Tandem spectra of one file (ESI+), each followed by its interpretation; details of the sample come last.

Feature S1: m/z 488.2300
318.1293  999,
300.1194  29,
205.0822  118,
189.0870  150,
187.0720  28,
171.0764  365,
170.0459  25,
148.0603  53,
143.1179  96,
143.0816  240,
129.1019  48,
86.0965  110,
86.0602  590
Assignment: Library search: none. No formula scored well. Low-mass fragments fit 171.0764 C7H11N2O3+, 143.0816 C6H11N2O2+, 86.0965 C5H12N+, 86.0602 C4H8NO+. Retention 58 s.

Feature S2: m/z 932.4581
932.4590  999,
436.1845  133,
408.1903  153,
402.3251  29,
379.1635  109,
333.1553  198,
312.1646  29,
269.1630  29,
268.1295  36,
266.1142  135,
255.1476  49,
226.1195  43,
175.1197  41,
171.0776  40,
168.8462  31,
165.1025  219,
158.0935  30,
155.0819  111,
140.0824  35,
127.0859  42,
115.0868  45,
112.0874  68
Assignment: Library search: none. No formula scored well. Low-mass fragments fit 165.1025 C9H13N2O+, 115.0868 C5H11N2O+. Retention 98 s.

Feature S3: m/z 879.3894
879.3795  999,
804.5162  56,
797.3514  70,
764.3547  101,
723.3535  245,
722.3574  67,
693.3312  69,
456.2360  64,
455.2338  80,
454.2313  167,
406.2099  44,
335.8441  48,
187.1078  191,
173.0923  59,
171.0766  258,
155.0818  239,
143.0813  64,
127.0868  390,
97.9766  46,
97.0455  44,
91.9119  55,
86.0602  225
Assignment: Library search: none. No formula scored well. Low-mass fragments fit 173.0923 C7H13N2O3+, 171.0766 C7H11N2O3+, 143.0813 C6H11N2O2+, 86.0602 C4H8NO+. Retention 105 s.

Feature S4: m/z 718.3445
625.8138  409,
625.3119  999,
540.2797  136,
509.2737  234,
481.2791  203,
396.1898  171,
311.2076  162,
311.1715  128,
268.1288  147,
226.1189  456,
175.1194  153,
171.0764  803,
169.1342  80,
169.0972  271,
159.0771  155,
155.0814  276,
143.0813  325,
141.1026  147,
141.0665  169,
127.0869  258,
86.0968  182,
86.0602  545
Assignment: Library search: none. No formula scored well. Low-mass fragments fit 171.0764 C7H11N2O3+, 169.1342 C9H17N2O+, 169.0972 C8H13N2O2+, 143.0813 C6H11N2O2+, 141.1026 C7H13N2O+, 86.0968 C5H12N+, 86.0602 C4H8NO+. Commonly read as 86.0968 (leucine or isoleucine immonium), though other structures fit. Retention 116 s.

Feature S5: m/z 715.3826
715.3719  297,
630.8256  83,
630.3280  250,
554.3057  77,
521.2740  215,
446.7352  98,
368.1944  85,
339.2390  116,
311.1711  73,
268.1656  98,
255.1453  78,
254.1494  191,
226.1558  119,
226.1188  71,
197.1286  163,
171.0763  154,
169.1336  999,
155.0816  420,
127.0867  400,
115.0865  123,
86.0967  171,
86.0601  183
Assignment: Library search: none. No formula scored well. Low-mass fragments fit 171.0763 C7H11N2O3+, 115.0865 C5H11N2O+, 86.0967 C5H12N+, 86.0601 C4H8NO+. Commonly read as 86.0967 (leucine or isoleucine immonium), though other structures fit. Retention 121 s.

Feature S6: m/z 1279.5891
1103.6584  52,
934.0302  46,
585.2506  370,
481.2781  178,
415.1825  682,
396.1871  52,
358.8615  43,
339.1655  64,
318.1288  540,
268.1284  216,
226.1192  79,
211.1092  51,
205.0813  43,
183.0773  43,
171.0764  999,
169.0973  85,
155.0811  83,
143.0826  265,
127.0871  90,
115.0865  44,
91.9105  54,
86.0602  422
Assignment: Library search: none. No formula scored well. Low-mass fragments fit 171.0764 C7H11N2O3+, 169.0973 C8H13N2O2+, 86.0602 C4H8NO+. Retention 125 s.

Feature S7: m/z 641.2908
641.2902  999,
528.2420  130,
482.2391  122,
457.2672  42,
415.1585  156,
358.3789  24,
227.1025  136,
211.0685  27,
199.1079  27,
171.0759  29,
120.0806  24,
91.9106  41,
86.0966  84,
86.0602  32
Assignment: Ion C29H42N6NaO9+, likely [M+Na]+ of C29H42N6O9; structure open. Another ion of the same compound would help confirm this. Estimated probability 0.85. Retention 151 s.

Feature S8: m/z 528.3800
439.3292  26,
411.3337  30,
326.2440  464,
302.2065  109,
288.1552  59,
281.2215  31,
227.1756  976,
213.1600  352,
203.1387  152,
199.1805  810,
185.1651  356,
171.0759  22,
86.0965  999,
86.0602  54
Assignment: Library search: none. Tentative formulas, best first: C31H50N3O4+ (94% of fragment height). Low-mass fragments fit 86.0965 C5H12N+, 86.0602 C4H8NO+. Commonly read as 86.0965 (leucine or isoleucine immonium), though other structures fit. Retention 160 s.

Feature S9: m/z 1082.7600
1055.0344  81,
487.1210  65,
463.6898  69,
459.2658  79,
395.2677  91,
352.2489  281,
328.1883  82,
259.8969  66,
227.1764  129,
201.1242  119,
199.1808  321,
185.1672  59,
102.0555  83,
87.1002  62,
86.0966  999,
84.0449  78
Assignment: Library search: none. No formula scored well. Low-mass fragments fit 102.0555 C4H8NO2+, 86.0966 C5H12N+, 84.0449 C4H6NO+. Commonly read as 86.0966 (leucine or isoleucine immonium), though other structures fit. Retention 345 s.

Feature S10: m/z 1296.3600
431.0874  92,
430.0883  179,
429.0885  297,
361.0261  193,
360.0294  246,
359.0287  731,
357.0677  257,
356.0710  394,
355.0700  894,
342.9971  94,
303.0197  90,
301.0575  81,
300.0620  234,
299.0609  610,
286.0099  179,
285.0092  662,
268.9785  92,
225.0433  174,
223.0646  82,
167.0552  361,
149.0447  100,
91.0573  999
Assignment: Likely siloxane background ion. Estimated probability 0.95. Retention 406 s.

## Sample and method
Species: Bacillus
Mass spectrometer: Q Exactive
Preparation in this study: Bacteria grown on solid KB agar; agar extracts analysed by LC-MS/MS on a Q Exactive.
Time: 48 h
Strain: FZB42
Project: Pseud Bac interaction
MassIVE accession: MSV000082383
